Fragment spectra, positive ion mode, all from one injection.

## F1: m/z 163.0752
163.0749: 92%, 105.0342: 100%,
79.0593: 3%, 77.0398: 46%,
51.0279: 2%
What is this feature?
Ion C10H11O2+, likely [M+H]+ of C10H10O2; structure open. This scan alone may not settle the call. (p = 0.70). Observed at 0.9 min.
Possible structures for C10H10O2 [M+H]+ (probability): [6-(2-methoxyethenyl)cyclohexa-2,4-dien-1-ylidene]methanone, COC=CC1C=CC=CC1=C=O: 0.10; 1-(7-methoxycyclohepta-1,3,4,6-tetraen-1-yl)ethanone, COC1=CC=C=CC=C1C(C)=O: 0.09; Benzoylacetone, CC(=O)CC(=O)c1ccccc1: 0.07; cyclopropyl benzoate, O=C(OC1CC1)c1ccccc1: 0.03; other: 0.71
Assigned peaks: 105.0342 = C7H5O+ loss of C3H6O; 163.0749 = precursor

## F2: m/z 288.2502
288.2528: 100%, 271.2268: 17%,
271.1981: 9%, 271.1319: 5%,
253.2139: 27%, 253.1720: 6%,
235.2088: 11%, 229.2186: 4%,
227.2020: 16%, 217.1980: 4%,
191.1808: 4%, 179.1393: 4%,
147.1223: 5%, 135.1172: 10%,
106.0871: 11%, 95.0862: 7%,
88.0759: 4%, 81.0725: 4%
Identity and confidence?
Fragments with one fitting formula: 88.0759 C4H10NO+. Observed at 0.9 min.

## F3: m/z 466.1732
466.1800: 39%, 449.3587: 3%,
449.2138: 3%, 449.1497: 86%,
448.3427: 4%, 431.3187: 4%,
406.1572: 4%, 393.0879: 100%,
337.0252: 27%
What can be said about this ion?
Candidate ion formulas, none certain: C24H28F3NO3P+ (score 0.34, explains 73%). Observed at 1.0 min.

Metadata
Study design: Lipidomics of HuH-7_Lok liver cells with stable overexpression of NAFLD-associated genes (TM6SF2 wild type and E167K variant) or antisense knockdown, grown in delipidated serum medium and loaded with oleic acid. The design compares variant and wild-type overexpression with vector controls, and knockdown with scrambled controls.
This injection: run type: pooled QC; method: positive mode QTOF
Title: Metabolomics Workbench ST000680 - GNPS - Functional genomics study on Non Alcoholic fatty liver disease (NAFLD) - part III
Keywords: Metabolomics Workbench, ST000680, MS analysis
